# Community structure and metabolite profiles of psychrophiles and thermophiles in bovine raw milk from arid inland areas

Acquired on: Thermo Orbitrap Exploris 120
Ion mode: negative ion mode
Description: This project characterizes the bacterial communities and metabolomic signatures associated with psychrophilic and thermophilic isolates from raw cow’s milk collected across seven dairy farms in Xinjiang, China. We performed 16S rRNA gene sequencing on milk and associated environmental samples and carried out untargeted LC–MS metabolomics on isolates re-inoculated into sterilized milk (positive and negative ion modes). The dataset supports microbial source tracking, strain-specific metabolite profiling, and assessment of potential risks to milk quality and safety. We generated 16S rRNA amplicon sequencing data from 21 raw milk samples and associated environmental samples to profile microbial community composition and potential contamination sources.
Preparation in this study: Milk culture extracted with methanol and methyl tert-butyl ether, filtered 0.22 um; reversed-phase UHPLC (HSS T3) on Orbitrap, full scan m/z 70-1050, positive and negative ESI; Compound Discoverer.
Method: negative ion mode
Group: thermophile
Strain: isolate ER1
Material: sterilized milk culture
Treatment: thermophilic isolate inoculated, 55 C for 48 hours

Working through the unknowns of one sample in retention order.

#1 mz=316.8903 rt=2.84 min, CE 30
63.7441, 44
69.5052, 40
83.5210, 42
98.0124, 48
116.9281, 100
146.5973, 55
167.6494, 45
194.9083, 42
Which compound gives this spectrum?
Likely inorganic or metal-containing ion. Confidence 0.80.

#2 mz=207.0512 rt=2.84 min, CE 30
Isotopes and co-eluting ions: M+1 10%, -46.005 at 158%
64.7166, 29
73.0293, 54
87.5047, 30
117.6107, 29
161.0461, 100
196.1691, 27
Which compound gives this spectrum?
The ion is C7H11O7-. Confidence 1.00.
Peak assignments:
73.0293: C3H5O2-
161.0461: C6H9O5- (CH2O2 lost)

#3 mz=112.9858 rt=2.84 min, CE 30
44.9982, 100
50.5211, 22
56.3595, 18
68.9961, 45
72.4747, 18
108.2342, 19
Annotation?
The ion is C2F3O2-. Some main peaks are unassigned, so the spectrum may be mixed.

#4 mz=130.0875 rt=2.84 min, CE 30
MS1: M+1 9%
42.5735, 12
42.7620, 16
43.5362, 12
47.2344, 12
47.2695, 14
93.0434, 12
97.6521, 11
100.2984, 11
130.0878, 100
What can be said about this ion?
The ion is C6H12NO2-. A better scan would help confirm this. Some main peaks are unassigned, so the spectrum may be mixed.

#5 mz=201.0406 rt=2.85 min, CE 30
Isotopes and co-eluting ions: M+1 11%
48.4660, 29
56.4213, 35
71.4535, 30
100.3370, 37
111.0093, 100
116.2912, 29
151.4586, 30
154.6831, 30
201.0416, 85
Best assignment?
The ion is C8H9O6-. A better scan would help confirm this. Some main peaks are unassigned, so the spectrum may be mixed.

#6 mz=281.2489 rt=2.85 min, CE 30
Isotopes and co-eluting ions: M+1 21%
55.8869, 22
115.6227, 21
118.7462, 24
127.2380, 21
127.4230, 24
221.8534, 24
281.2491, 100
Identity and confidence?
The ion is C18H33O2-. A better scan would help confirm this. Some main peaks are unassigned, so the spectrum may be mixed.

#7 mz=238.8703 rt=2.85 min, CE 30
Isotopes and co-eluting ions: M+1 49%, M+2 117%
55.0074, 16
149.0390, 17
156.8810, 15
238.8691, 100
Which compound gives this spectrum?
Likely inorganic or metal-containing ion. A better scan would help confirm this. Confidence 0.78.

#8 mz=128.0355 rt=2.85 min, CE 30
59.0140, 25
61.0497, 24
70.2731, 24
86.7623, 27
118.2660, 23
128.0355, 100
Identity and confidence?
The ion is C5H6NO3-. A better scan would help confirm this.

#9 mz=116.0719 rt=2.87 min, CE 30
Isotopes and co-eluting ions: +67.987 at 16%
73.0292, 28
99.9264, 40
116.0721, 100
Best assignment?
Likely formula C5H11NO2 ([M-H]-, ion C5H10NO2-).

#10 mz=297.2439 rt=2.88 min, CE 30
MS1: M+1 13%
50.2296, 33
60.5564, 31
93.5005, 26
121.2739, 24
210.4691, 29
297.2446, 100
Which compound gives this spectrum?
Ion formula probably C18H33O3-. A better scan would help confirm this. Some main peaks are unassigned, so the spectrum may be mixed.

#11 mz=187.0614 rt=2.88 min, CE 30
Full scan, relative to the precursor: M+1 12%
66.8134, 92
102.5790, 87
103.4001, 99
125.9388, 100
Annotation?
Ion formula probably C8H11O5-. A better scan would help confirm this. Some main peaks are unassigned, so the spectrum may be mixed.

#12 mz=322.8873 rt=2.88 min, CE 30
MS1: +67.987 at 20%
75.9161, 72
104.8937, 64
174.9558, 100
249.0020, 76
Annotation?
Likely inorganic or metal-containing ion. Confidence 0.65.

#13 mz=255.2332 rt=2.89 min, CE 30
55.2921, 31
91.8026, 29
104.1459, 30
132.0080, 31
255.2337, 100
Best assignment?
Ion formula probably C16H31O2-. A better scan would help confirm this. Some main peaks are unassigned, so the spectrum may be mixed. The spectrum may be mixed.

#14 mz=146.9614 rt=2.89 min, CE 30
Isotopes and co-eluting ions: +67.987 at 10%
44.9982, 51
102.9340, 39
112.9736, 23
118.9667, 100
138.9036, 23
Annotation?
Likely inorganic or metal-containing ion. Confidence 0.65.

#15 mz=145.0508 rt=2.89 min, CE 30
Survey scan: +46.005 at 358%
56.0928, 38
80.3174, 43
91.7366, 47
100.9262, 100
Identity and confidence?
The ion is C6H9O4-. A better scan would help confirm this. Some main peaks are unassigned, so the spectrum may be mixed.

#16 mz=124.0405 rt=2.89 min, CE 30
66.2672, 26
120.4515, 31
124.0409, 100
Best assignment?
Ion formula probably C6H6NO2-. A better scan would help confirm this.

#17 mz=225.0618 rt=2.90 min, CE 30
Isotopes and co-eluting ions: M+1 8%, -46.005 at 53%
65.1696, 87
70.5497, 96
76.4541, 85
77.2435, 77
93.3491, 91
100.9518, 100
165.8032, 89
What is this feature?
The ion is C7H13O8-. A better scan would help confirm this. Some main peaks are unassigned, so the spectrum may be mixed.

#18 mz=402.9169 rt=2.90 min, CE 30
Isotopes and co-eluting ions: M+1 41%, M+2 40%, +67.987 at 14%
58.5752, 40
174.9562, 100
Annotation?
Likely inorganic or metal-containing ion. A better scan would help confirm this. Confidence 0.78.

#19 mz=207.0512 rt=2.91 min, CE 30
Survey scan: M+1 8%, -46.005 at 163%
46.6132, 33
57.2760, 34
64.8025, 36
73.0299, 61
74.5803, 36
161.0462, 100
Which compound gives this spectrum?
The ion is C7H11O7-. Confidence 1.00.
Peak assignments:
73.0299: C3H5O2-
161.0462: C6H9O5- (CH2O2 lost)

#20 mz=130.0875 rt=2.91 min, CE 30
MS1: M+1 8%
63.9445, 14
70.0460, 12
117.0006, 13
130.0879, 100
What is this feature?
The ion is C6H12NO2-.

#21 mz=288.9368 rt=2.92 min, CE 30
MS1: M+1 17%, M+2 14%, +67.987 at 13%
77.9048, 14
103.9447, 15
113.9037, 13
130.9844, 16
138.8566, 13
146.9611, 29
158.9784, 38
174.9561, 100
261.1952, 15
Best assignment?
Likely inorganic or metal-containing ion. Confidence 0.80.

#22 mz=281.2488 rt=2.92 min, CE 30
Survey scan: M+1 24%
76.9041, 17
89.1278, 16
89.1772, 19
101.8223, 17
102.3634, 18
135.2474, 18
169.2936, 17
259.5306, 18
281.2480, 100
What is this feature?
The ion is C18H33O2-. A better scan would help confirm this. Some main peaks are unassigned, so the spectrum may be mixed.

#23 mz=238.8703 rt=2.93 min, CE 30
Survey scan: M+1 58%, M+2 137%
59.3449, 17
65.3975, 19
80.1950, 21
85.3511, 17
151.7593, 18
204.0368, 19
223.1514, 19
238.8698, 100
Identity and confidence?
Likely inorganic or metal-containing ion. A better scan would help confirm this. Confidence 0.78.

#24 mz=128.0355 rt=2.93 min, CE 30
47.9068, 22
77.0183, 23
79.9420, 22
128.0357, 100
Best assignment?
Ion formula probably C5H6NO3-.

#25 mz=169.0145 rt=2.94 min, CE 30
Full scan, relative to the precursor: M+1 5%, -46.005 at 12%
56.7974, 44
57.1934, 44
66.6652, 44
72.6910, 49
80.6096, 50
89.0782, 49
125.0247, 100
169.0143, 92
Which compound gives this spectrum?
The ion is C7H5O5-. A better scan would help confirm this. Some main peaks are unassigned, so the spectrum may be mixed.
